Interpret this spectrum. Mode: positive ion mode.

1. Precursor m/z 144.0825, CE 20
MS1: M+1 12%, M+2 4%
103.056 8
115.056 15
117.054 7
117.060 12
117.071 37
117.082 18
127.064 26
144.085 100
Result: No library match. No formula scored well. Losses from the precursor: HCN to 117.071. RT = 17 s

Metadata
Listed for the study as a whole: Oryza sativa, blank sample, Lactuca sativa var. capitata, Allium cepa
MS platform: Waters Xevo G2 Q-Tof
Run details: organism: Actinidia deliciosa; tissue: fruit storage parenchyma(fruit flesh)
Study: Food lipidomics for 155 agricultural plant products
